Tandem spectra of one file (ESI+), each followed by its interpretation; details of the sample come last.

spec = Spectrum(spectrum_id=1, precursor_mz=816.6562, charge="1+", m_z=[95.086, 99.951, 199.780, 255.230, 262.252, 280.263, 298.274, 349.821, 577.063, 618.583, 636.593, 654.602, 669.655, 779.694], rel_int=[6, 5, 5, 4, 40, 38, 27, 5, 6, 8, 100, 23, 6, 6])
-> A weak lead: HexCer 40:1;O4, C46H89NO10, [M+H]+. (p = 0.54). tR 6.0 min.
Peaks:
- 95.086: C7H11+
- 262.252: C18H32N+
- 280.263: C18H34NO+
- 298.274: C18H36NO2+
- 618.583: C40H76NO3+
- 636.593: C40H78NO4+
- 654.602: C40H80NO5+

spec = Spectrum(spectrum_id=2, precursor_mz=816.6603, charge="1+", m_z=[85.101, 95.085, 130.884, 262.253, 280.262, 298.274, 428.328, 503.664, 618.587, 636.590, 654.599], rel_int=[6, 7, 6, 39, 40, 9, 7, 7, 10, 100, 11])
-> A weak lead: HexCer 40:1;O4, C46H89NO10, [M+H]+. A better scan would help confirm this. (p = 0.50). tR 6.0 min.
Peaks:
- 85.101: C6H13+
- 95.085: C7H11+
- 262.253: C18H32N+
- 280.262: C18H34NO+
- 298.274: C18H36NO2+
- 636.590: C40H78NO4+
- 654.599: C44H78O3+•

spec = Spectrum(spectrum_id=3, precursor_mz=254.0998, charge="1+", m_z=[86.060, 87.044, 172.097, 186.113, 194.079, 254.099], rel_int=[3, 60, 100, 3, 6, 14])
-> [M+Na]+ of C10H17NO5; best candidate, uncertain: 2-[acetyl(2-acetyloxyethyl)amino]ethyl acetate, CC(=O)OCCN(CCOC(C)=O)C(C)=O. Class: Carboxylic acids and derivatives. (p = 0.65). tR 6.0 min.
Peaks:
- 87.044: C4H7O2+
- 172.097: C8H14NO3+
- 194.079: C8H13NNaO3+
- 254.099: C10H17NNaO5+ precursor
Chance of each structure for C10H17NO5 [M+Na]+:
- 2-[acetyl(2-acetyloxyethyl)amino]ethyl acetate, CC(=O)OCCN(CCOC(C)=O)C(C)=O (0.65)
- other (0.35)

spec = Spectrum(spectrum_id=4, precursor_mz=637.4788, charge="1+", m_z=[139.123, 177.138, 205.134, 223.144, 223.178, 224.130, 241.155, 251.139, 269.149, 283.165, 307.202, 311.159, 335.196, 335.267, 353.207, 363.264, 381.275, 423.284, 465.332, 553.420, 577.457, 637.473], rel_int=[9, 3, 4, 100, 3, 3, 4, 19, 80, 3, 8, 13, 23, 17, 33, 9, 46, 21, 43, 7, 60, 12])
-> C36H65N2O7+; most likely C36H64N2O7 as [M+H]+. No structure assigned. This ion alone may not settle the call. (p = 0.80). tR 6.0 min.
Peaks:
- 139.123: C8H15N2+
- 223.144: C12H19N2O2+
- 251.139: C13H19N2O3+
- 269.149: C13H21N2O4+
- 307.202: C17H27N2O3+
- 311.159: C15H23N2O5+
- 335.196: C18H27N2O4+
- 353.207: C18H29N2O5+
- 363.264: C21H35N2O3+
- 381.275: C21H37N2O4+
- 423.284: C23H39N2O5+
- 465.332: C26H45N2O5+
- 553.420: C31H57N2O6+
- 577.457: C34H61N2O5+
- 637.473: C36H65N2O7+ precursor

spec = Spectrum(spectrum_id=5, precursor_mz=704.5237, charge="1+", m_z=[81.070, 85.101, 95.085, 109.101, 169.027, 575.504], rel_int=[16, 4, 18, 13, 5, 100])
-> [M+NH4]+ of C38H71O8P; a weak lead is CCCCCC=CCC=CCCCCCCCC(=O)OC(COC(=O)CCCCCCCCCCCCCCC)COP(=O)(O)OC or something close to it. Class: Glycerophospholipids. (p = 0.53). tR 6.0 min.
Peaks:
- 81.070: C6H9+
- 85.101: C6H13+
- 95.085: C7H11+
- 109.101: C8H13+
- 169.027: C4H10O5P+
- 575.504: C37H67O4+
Chance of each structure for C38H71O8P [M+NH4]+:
- CCCCCC=CCC=CCCCCCCCC(=O)OC(COC(=O)CCCCCCCCCCCCCCC)COP(=O)(O)OC (0.53)
- CCCCCC=CCC=CCCCCCCCC(=O)OCC(COP(=O)(O)OC)OC(=O)CCCCCCCCCCCCCCC (in silico) (0.04)
- CCCCCC=CCCCCCCCC(=O)OCC(COP(=O)(O)OC)OC(=O)CCCCCCCC=CCCCCCCCCC (0.03)
- other (0.40)

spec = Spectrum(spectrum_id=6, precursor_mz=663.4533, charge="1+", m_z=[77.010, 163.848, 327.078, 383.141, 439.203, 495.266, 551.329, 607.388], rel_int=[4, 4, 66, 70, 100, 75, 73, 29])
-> [M+H]+ of C42H63O4P; probably Tris(2,4-di-tert-butylphenyl)phosphate, CC(C)(C)c1ccc(OP(=O)(Oc2ccc(C(C)(C)C)cc2C(C)(C)C)Oc2ccc(C(C)(C)C)cc2C(C)(C)C)c(C(C)(C)C)c1 or a near isomer. Class: Organic phosphoric acids and derivatives. (p = 0.79). tR 6.0 min.
Peaks:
- 383.141: C22H24O4P+
- 439.203: C26H32O4P+
- 495.266: C30H40O4P+
- 551.329: C34H48O4P+
- 607.388: C38H56O4P+
Chance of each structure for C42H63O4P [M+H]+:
- Tris(2,4-di-tert-butylphenyl)phosphate, CC(C)(C)c1ccc(OP(=O)(Oc2ccc(C(C)(C)C)cc2C(C)(C)C)Oc2ccc(C(C)(C)C)cc2C(C)(C)C)c(C(C)(C)C)c1 (0.40)
- tris(3,5-ditert-butylphenyl) phosphate, CC(C)(C)c1cc(OP(=O)(Oc2cc(C(C)(C)C)cc(C(C)(C)C)c2)Oc2cc(C(C)(C)C)cc(C(C)(C)C)c2)cc(C(C)(C)C)c1 (0.05)
- tris[2-(2,4,4-trimethylpentan-2-yl)phenyl] phosphate, CC(C)(C)CC(C)(C)c1ccccc1OP(=O)(Oc1ccccc1C(C)(C)CC(C)(C)C)Oc1ccccc1C(C)(C)CC(C)(C)C (0.05)
- other (0.50)

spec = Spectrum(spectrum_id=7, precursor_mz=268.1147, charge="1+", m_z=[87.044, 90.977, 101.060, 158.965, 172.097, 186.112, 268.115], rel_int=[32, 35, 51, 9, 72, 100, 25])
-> C11H19NNaO5+; most likely C11H19NO5 as [M+Na]+. No structure assigned. Class: Carboxylic acids and derivatives. This ion alone may not settle the call. (p = 0.81). tR 6.1 min.
Peaks:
- 87.044: C4H7O2+
- 101.060: C5H9O2+
- 172.097: C8H14NO3+
- 186.112: C9H16NO3+
- 268.115: C11H19NNaO5+ precursor

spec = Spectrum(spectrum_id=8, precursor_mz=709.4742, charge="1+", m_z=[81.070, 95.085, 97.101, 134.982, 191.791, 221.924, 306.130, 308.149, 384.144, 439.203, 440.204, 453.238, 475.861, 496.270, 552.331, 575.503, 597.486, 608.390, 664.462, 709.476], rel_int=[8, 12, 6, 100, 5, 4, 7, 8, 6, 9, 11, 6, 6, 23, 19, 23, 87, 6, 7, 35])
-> C38H71NaO8P+; most likely C38H71O8P as [M+Na]+. No structure assigned. tR 6.1 min.

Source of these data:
Acquired on: Q-Exactive
Study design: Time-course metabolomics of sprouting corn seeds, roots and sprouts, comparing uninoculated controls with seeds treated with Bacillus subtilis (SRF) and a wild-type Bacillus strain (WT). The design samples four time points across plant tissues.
This injection: run type: blank
Study: Corn Time Laps II
